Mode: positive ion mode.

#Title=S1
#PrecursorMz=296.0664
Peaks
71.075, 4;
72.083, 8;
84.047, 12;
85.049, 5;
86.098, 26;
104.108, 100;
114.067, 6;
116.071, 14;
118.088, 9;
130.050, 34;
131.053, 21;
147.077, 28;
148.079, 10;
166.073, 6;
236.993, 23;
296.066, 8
Tentatively Glycero-3-phosphocholine, C[N+](C)(C)CCOP(=O)([O-])OCC(O)CO (C8H20NO6P, [M+K]+). Another ion of the same compound would help confirm this. tR 0.3 min.
Assigned peaks: 296.066 = precursor; 236.993 = C5H11KO6P+; 130.050 = C5H8NO3+; 116.071 = C5H10NO2+; 104.108 = C5H14NO+

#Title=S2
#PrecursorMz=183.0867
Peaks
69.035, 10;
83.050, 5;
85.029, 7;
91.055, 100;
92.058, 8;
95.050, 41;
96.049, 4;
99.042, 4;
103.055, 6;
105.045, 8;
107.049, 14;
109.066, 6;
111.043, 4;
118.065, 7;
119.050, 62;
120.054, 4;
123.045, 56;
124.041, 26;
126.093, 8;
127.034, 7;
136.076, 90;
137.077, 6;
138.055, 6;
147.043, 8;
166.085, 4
The ion is C6H15O6+. Some main peaks are unassigned, so the spectrum may be mixed. tR 0.3 min.

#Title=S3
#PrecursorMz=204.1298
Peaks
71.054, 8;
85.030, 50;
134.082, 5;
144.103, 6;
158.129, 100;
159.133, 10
No confident formula. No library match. tR 0.3 min.

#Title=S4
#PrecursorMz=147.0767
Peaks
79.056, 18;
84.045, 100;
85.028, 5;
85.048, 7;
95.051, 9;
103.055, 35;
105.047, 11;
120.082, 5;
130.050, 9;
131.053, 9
Likely formula C5H10N2O3 ([M+H]+, ion C5H11N2O3+). tR 0.5 min.
Assigned peaks: 130.050 = C5H8NO3+; 85.028 = C4H5O2+; 84.045 = C4H6NO+
Chance of each structure for C5H10N2O3 [M+H]+: Glutamine, NC(=O)CCC(N)C(=O)O, p=46%; something else, p=54%

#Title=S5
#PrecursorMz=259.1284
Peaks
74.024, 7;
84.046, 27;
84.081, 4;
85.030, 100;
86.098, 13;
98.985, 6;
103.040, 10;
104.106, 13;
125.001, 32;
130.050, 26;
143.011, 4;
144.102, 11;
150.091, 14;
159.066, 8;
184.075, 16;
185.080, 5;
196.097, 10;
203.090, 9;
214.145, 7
Ion formula probably C11H19N2O5+. tR 0.5 min.
Assigned peaks: 196.097 = C10H14NO3+; 159.066 = C7H11O4+; 150.091 = C9H12NO+; 144.102 = C7H14NO2+; 130.050 = C5H8NO3+; 104.106 = C5H14NO+; 103.040 = C4H7O3+; 86.098 = C5H12N+; 85.030 = C4H5O2+; 84.081 = C5H10N+; 84.046 = C4H6NO+; 74.024 = C2H4NO2+

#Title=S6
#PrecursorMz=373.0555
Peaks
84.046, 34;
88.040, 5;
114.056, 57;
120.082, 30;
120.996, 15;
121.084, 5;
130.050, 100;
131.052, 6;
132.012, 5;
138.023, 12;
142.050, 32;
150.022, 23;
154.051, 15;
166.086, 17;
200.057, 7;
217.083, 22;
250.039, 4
By mass alone: 142.050 C6H8NO3+, 130.050 C5H8NO3+, 120.082 C8H10N+, 114.056 C5H8NO2+, 88.040 C3H6NO2+, 84.046 C4H6NO+. No confident formula. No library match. tR 0.5 min.

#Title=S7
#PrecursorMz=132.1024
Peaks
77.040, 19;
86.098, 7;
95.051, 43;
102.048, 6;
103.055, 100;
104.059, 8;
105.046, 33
Ion formula probably C6H14NO2+. Some main peaks are unassigned, so the spectrum may be mixed. tR 0.5 min.

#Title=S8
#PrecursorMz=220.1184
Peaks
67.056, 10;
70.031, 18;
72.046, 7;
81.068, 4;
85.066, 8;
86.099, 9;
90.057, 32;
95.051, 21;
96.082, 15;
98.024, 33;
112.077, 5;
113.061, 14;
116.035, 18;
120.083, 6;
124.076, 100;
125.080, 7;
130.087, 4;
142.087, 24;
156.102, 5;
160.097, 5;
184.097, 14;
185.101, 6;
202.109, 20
Likely pantothenic acid, CC(C)(CO)C(O)C(=O)NCCC(=O)O (C9H17NO5, [M+H]+). Likely class: Organooxygen compounds. tR 0.7 min.
Assigned peaks: 202.109 = C9H16NO4+; 184.097 = C9H14NO3+; 160.097 = C7H14NO3+; 156.102 = C8H14NO2+; 142.087 = C7H12NO2+; 130.087 = C6H12NO2+; 124.076 = C7H10NO+; 116.035 = C4H6NO3+; 112.077 = C6H10NO+; 98.024 = C4H4NO2+; 96.082 = C6H10N+
Chance of each structure for C9H17NO5 [M+H]+: pantothenic acid, CC(C)(CO)C(O)C(=O)NCCC(=O)O, p=75%; something else, p=25%

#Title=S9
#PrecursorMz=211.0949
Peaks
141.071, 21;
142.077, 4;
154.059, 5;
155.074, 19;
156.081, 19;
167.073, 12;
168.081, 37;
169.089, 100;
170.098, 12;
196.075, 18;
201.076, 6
No confident formula. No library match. tR 1.7 min.

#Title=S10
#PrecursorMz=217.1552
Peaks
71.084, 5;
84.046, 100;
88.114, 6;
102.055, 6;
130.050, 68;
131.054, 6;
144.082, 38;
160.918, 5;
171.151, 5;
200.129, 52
Ion formula probably C10H21N2O3+. This spectrum alone may not be enough to confirm it. Some main peaks are unassigned, so the spectrum may be mixed. tR 2.1 min.

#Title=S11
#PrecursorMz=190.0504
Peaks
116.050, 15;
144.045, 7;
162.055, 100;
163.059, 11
Likely Kynurenic acid, O=C(O)c1cc(=O)c2ccccc2[nH]1 (C10H7NO3, [M+H]+). Likely class: Quinolines and derivatives. tR 2.1 min.
Assigned peaks: 162.055 = C9H8NO2+; 144.045 = C9H6NO+; 116.050 = C8H6N+
Chance of each structure for C10H7NO3 [M+H]+: Kynurenic acid, O=C(O)c1cc(=O)c2ccccc2[nH]1, p=80%; 8-hydroxy-2-quinolinecarboxylic acid, O=C(O)c1ccc2cccc(O)c2n1, p=5%; something else, p=15%

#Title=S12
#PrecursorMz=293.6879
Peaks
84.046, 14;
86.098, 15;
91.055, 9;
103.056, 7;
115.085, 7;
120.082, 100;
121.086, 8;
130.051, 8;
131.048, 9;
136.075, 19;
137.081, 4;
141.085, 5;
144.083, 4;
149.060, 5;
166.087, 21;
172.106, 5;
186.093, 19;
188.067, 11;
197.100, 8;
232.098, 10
By mass alone: 91.055 C7H7+, 84.046 C4H6NO+. No confident formula. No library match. tR 2.1 min.

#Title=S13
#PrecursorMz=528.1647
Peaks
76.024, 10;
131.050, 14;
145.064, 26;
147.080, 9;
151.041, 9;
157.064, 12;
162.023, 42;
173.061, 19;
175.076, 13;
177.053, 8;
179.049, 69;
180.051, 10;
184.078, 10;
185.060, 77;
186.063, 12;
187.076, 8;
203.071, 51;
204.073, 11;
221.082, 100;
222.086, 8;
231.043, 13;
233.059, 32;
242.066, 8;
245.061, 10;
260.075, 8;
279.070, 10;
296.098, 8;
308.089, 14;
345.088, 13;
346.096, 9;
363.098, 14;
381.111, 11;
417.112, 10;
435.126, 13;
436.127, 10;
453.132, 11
Ion formula probably C22H30N3O10S+. tR 2.4 min.
Assigned peaks: 453.132 = C20H25N2O8S+; 417.112 = C20H21N2O6S+; 363.098 = C20H15N2O5+; 308.089 = C13H14N3O6+; 279.070 = C14H15O4S+; 242.066 = C10H12NO6+; 221.082 = C12H13O4+; 203.071 = C12H11O3+; 187.076 = C12H11O2+; 184.078 = C12H10NO+; 175.076 = C11H11O2+; 173.061 = C11H9O2+; 162.023 = C5H8NO3S+; 131.050 = C9H7O+

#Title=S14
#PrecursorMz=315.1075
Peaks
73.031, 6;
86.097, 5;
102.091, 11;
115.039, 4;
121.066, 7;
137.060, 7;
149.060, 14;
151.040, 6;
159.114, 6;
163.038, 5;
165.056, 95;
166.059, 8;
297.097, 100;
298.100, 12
Mass differences fit H2O to 297.097. By mass alone: 121.066 C8H9O+, 86.097 C5H12N+. No confident formula. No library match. tR 2.7 min.

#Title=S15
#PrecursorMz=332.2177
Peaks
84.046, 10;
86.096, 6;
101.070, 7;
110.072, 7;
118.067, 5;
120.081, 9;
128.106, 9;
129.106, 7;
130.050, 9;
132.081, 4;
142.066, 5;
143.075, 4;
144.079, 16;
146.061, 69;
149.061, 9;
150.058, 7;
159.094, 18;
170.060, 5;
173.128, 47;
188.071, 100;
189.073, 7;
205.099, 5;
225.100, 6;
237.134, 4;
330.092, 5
Ion formula probably C15H30N3O5+. tR 2.7 min.
Assigned peaks: 173.128 = C8H17N2O2+; 170.060 = C11H8NO+; 149.061 = C9H9O2+; 146.061 = C9H8NO+; 142.066 = C10H8N+; 132.081 = C9H10N+; 130.050 = C5H8NO3+; 120.081 = C8H10N+; 118.067 = C8H8N+; 110.072 = C5H8N3+; 86.096 = C5H12N+

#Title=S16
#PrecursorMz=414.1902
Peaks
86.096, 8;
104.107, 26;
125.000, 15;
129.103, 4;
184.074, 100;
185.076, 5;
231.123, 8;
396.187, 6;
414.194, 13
Tentatively the lipid LPC 8:1;O2 (C16H32NO9P, [M+H]+). tR 2.8 min.
Assigned peaks: 414.194 = precursor; 231.123 = C11H19O5+; 184.074 = C5H15NO4P+; 125.000 = C2H6O4P+; 104.107 = C5H14NO+; 86.096 = C5H12N+

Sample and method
Source given for the study: food metagenome
MS platform: maXis
Preparation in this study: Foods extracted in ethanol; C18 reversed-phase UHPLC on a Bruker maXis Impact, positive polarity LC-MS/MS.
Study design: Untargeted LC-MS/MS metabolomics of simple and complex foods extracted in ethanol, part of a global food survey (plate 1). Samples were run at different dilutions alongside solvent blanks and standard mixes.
Material: food
Method: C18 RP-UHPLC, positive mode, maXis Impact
Dose: 10x dilution
Extract: ethanol
Dataset: FOOD Project - Plate 1
